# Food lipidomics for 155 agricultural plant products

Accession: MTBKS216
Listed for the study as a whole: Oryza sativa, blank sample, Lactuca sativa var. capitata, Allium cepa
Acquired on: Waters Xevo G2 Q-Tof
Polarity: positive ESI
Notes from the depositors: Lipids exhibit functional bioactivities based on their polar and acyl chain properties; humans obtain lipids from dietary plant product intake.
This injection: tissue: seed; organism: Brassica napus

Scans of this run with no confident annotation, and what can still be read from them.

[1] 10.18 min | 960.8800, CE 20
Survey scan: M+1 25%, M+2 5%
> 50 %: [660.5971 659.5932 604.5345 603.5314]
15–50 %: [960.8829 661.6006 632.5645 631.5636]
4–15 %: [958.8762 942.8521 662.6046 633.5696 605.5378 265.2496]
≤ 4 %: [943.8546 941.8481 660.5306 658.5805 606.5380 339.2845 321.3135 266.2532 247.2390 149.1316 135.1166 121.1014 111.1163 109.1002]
Ion formula C61H116NO6+; adduct and structure open. What was isolated is the M+2 isotope of that ion.

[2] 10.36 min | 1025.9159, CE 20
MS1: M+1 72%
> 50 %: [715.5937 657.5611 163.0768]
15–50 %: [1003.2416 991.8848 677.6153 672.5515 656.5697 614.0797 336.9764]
Ion formula C65H121N2O6+; adduct and structure open. Another ion of the same compound would help confirm this.

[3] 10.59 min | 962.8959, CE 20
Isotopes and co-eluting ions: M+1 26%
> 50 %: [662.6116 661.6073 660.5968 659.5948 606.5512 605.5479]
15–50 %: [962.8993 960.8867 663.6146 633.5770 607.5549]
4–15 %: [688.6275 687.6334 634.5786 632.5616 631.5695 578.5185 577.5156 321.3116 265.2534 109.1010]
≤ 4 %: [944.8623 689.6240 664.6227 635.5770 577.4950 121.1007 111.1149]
Ion formula C61H118NO6+; adduct and structure open. What was isolated is the M+2 isotope of that ion.

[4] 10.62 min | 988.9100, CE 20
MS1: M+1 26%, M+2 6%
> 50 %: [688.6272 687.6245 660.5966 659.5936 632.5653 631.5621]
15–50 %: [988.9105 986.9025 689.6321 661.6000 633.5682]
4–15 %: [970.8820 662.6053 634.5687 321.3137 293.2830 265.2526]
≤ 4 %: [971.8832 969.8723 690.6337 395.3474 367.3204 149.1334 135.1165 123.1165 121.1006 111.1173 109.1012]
Ion formula C63H120NO6+; adduct and structure open. What was isolated is the M+2 isotope of that ion.

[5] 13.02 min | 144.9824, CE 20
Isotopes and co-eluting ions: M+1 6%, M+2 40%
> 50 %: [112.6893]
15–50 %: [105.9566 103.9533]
Best ion formula, uncertain: C5H2N2NaS+. This scan alone may not settle the call. Some main peaks are unassigned, so the spectrum may be mixed.

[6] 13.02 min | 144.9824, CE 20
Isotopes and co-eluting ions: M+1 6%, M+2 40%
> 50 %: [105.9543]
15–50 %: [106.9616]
Best ion formula, uncertain: C5H2N2NaS+. This scan alone may not settle the call. Some main peaks are unassigned, so the spectrum may be mixed.

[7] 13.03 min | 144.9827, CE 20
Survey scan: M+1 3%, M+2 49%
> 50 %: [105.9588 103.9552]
Best ion formula, uncertain: C5H2N2NaS+. This scan alone may not settle the call. Some main peaks are unassigned, so the spectrum may be mixed.

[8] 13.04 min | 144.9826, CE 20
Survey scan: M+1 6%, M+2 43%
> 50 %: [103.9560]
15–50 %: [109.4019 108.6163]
Best ion formula, uncertain: C5H2N2NaS+. This scan alone may not settle the call. Some main peaks are unassigned, so the spectrum may be mixed.

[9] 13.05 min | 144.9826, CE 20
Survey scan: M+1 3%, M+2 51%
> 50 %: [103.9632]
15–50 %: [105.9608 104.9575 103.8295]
Best ion formula, uncertain: C5H2N2NaS+. Some main peaks are unassigned, so the spectrum may be mixed.

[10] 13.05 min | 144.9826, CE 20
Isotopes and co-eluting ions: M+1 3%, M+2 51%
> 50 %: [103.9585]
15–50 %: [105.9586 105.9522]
Best ion formula, uncertain: C5H2N2NaS+. This scan alone may not settle the call. Some main peaks are unassigned, so the spectrum may be mixed.

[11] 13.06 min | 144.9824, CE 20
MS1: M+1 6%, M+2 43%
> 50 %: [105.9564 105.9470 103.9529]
Best ion formula, uncertain: C5H2N2NaS+. This scan alone may not settle the call. Some main peaks are unassigned, so the spectrum may be mixed.

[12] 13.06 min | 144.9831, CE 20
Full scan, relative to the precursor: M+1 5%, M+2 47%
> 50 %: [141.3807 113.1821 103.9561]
Best ion formula, uncertain: C5H2N2NaS+. This scan alone may not settle the call. Some main peaks are unassigned, so the spectrum may be mixed.

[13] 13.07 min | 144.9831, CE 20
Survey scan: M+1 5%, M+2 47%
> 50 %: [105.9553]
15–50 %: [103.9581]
Best ion formula, uncertain: C5H2N2NaS+. This scan alone may not settle the call. Some main peaks are unassigned, so the spectrum may be mixed.

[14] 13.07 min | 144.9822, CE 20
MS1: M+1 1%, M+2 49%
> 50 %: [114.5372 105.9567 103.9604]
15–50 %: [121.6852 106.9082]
Likely inorganic or metal-containing ion.

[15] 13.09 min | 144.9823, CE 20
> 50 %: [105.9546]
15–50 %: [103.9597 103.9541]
Best ion formula, uncertain: C5H2N2NaS+. Some main peaks are unassigned, so the spectrum may be mixed.
